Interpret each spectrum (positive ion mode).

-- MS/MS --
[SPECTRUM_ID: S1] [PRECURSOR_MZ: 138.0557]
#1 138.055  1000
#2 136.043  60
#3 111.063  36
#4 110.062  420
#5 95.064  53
Tentative composition C7H8NO2+. Estimated probability 0.54. Eluted at 16 s.
Peak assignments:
  110.062 C6H8NO+ (loss of CO)
  138.055 C7H8NO2+ precursor

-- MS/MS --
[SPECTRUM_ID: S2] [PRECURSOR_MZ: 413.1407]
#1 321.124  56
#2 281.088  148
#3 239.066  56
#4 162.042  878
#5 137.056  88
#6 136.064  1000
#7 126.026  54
[M+H]+ of C15H20N6O8, probably N6-Threonylcarbamoyladenosine, CC(O)C(NC(=O)Nc1ncnc2c1ncn2C1OC(CO)C(O)C1O)C(=O)O. Class: Purine nucleosides. Estimated probability 0.71. Eluted at 141 s.
Peak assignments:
  162.042 C6H4N5O+
  239.066 C10H11N2O5+
  281.088 C11H13N4O5+
Chance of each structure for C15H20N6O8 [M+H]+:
  N6-Threonylcarbamoyladenosine, CC(O)C(NC(=O)Nc1ncnc2c1ncn2C1OC(CO)C(O)C1O)C(=O)O 71%
  something else 29%

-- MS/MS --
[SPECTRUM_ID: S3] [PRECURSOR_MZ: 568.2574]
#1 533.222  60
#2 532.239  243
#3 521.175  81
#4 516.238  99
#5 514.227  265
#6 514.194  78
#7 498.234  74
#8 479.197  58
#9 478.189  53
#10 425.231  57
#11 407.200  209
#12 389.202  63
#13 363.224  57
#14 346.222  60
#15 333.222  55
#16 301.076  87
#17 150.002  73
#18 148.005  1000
Mass differences fit 2 H2O to 532.239, 3 H2O to 514.227. Tentative formulas, best first: C28H42NO9S+, score 0.16. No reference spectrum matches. Eluted at 165 s.

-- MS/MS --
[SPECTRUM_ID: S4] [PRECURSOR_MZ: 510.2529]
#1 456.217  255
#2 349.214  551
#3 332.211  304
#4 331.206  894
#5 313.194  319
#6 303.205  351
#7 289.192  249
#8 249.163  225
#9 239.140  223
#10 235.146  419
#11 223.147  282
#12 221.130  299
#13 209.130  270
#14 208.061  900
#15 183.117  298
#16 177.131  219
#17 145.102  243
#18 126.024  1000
Tentative composition C26H40NO7S+. A better scan would help confirm this. Estimated probability 0.56. Eluted at 166 s.
Peak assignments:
  126.024 C2H8NO3S+
  145.102 C11H13+
  177.131 C9H21OS+
  183.117 C14H15+
  208.061 C10H10NO4+
  223.147 C17H19+
  235.146 C18H19+
  249.163 C19H21+
  313.194 C24H25+
  349.214 C24H29O2+

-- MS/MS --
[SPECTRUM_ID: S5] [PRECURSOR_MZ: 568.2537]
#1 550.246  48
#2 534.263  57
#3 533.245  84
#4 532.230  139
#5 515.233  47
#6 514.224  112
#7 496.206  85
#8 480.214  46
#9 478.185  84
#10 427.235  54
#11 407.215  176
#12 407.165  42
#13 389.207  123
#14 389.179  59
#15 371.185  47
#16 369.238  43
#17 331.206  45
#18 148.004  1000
Tentative composition C26H43NNaO9S+. Estimated probability 0.54. Eluted at 166 s.
Peak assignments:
  369.238 C22H34NaO3+
  534.263 C26H41NNaO9+ (loss of H2S)
  550.246 C26H41NNaO8S+ (loss of H2O)

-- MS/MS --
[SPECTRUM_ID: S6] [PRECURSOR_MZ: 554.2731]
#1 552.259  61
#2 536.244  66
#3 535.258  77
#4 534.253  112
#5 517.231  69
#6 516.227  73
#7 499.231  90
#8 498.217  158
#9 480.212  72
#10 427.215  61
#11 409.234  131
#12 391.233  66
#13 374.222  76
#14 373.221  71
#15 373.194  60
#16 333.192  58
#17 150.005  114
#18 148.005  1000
Ion C26H45NNaO8S+, likely [M+Na]+ of C26H45NO8S; structure open. Class: Steroids and steroid derivatives. A better scan would help confirm this. Estimated probability 0.72. Eluted at 188 s.
Peak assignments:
  498.217 C22H37NNaO8S+ (loss of C4H8)
  499.231 C23H40NaO8S+ (loss of C3H5N)

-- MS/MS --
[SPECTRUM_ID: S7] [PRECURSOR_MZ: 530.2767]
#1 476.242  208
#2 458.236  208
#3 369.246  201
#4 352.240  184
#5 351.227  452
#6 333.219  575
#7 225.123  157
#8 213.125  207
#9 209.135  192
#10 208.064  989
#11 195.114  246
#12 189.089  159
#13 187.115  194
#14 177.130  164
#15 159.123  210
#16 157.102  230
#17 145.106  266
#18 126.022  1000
Ion C26H44NO8S+, likely [M+H]+ of C26H43NO8S; structure open. Class: Steroids and steroid derivatives. Estimated probability 0.90. Eluted at 191 s.
Peak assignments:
  126.022 C2H8NO3S+
  145.106 C8H17S+
  157.102 C12H13+
  177.130 C9H21OS+
  187.115 C10H19OS+
  208.064 C7H14NO4S+
  209.135 C13H21S+
  333.219 C24H29O+
  458.236 C26H36NO4S+ (loss of H8O4)
Chance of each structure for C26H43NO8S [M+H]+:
  CC(C=CC(=O)NCCS(=O)(=O)O)C1CCC2C3C(O)C(O)C4CC(O)CCC4(C)C3CC(O)C12C 10%
  something else 90%

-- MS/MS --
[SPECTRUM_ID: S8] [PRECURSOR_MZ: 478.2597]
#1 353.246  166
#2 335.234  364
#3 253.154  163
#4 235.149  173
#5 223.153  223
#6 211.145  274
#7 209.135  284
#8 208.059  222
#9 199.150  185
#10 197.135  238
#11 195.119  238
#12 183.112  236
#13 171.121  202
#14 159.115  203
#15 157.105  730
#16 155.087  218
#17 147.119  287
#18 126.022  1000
Likely CC(CCC(=O)NCCS(=O)(=O)O)C1CCC2C3C(O)CC4CC(=O)CCC4(C)C3CC(O)C12C or a close isomer (C26H43NO7S, [M+H-2H2O]+). Class: Steroids and steroid derivatives. Estimated probability 0.71. Eluted at 197 s.
Peak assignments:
  126.022 C2H8NO3S+
  147.119 C8H19S+
  155.087 C12H11+
  157.105 C9H17S+
  171.121 C10H19S+
  197.135 C12H21S+
  208.059 C10H10NO4+
  235.149 C18H19+
  335.234 C24H31O+
  353.246 C24H33O2+

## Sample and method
Source given for the study: animalia
Acquired on: maXis
Preparation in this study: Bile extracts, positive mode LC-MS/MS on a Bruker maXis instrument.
Method: positive mode LC-MS/MS, maXis
Material: bile
Project: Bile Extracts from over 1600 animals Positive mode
